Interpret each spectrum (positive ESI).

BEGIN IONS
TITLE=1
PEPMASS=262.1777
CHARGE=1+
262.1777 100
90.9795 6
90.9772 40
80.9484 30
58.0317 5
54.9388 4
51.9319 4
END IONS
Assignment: Reads as inorganic or metal-containing ion. This scan alone may not settle the call. (p = 0.78). RT 4.2 min.

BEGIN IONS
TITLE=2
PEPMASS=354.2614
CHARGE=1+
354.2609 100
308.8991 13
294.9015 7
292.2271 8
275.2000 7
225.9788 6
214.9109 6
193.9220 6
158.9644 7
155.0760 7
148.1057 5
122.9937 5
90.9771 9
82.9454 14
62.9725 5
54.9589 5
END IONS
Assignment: The ion is C18H37NNaO4+. This ion alone may not settle the call. RT 4.1 min.

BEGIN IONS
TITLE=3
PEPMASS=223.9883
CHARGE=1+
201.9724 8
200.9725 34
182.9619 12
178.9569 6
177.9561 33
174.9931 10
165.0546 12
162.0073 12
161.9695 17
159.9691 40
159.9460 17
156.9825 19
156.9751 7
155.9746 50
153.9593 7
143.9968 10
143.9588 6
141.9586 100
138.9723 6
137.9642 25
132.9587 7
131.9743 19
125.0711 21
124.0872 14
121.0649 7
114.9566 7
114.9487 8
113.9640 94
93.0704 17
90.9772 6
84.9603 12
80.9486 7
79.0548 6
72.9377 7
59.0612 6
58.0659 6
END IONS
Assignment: Reads as inorganic or metal-containing ion. (p = 0.80). RT 4.3 min.

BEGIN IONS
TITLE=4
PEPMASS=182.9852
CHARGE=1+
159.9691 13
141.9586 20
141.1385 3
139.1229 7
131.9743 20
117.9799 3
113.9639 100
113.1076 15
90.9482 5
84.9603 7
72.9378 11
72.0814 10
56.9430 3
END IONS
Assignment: Reads as inorganic or metal-containing ion. (p = 0.80). RT 4.1 min.

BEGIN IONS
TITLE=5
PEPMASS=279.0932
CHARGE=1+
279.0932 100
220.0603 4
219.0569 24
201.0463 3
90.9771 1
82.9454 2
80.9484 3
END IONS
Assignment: Tentative composition C18H16OP+. RT 4.2 min.

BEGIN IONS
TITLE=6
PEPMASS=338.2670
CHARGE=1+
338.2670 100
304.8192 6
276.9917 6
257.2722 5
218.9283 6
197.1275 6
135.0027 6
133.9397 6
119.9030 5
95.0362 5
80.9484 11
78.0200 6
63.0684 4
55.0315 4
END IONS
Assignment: The ion is C18H37NNaO3+. This ion alone may not settle the call. RT 4.4 min.

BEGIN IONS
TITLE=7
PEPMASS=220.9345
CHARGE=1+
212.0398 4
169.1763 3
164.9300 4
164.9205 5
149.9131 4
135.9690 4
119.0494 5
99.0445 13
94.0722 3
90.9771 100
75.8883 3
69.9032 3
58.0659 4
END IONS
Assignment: Reads as inorganic or metal-containing ion. (p = 0.80). RT 4.1 min.

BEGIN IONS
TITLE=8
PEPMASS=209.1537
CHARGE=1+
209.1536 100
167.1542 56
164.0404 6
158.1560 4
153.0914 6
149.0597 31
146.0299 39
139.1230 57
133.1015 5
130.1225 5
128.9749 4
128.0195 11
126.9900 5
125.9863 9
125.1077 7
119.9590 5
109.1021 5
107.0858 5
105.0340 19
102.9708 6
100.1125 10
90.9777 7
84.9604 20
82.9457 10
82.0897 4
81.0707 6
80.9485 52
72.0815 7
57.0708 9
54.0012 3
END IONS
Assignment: The ion is C13H21O2+. This scan alone may not settle the call. Some main peaks are unassigned, so the spectrum may be mixed. RT 4.3 min.

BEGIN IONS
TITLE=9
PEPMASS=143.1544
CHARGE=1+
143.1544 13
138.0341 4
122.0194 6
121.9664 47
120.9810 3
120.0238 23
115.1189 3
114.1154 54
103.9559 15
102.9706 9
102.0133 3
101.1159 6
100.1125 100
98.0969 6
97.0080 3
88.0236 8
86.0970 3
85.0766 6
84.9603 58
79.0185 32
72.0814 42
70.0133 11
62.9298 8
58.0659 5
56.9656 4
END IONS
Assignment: C8H19N2+; most likely C8H18N2 as [M+H]+. No structure assigned. (p = 0.73). RT 4.3 min.

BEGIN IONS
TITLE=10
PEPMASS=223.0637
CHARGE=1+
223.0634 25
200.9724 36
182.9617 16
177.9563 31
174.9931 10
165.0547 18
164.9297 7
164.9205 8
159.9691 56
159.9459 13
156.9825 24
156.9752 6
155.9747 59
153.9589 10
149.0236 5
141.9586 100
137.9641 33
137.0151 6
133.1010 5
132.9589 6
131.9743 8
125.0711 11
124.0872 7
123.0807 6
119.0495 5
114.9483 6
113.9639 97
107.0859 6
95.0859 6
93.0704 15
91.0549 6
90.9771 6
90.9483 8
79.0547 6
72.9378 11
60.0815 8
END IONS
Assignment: Reads as inorganic or metal-containing ion. (p = 0.80). RT 4.1 min.

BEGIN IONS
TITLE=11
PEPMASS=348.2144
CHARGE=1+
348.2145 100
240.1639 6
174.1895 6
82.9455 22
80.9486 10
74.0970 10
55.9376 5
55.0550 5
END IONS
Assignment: Tentative composition C18H31NNaO4+. This scan alone may not settle the call. RT 4.2 min.

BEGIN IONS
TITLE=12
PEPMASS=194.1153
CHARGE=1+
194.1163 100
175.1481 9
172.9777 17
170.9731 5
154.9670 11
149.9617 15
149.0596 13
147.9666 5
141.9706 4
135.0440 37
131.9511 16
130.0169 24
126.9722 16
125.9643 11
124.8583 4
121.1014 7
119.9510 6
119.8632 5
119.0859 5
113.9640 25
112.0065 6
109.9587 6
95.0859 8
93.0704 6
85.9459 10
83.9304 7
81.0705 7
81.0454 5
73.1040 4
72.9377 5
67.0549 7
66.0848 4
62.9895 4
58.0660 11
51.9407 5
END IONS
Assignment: Reads as inorganic or metal-containing ion. This scan alone may not settle the call. (p = 0.78). RT 4.1 min.

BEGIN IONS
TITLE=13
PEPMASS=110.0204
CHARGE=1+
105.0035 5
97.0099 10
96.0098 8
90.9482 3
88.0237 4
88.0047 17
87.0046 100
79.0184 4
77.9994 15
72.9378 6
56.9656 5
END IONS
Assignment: Reads as magnesium adduct ion (MgC2H4N3O+). This scan alone may not settle the call. (p = 0.89). RT 4.3 min.

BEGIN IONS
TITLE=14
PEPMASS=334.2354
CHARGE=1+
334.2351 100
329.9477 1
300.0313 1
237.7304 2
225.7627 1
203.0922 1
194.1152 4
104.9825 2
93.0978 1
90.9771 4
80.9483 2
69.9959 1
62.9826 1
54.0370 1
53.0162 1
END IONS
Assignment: Tentative composition C18H33NNaO3+. This scan alone may not settle the call. RT 4.4 min.

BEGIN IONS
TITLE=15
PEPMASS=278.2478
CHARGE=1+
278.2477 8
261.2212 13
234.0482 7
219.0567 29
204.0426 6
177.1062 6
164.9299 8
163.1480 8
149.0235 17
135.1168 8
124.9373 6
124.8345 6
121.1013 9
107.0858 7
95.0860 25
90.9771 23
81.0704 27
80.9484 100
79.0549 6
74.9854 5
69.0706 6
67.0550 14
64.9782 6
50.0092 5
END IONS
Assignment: Tentative composition C18H32NO+. Some main peaks are unassigned, so the spectrum may be mixed. RT 4.1 min.

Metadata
Acquired on: Q Exactive
Study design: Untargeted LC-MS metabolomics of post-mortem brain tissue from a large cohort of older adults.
Run type: blank
Data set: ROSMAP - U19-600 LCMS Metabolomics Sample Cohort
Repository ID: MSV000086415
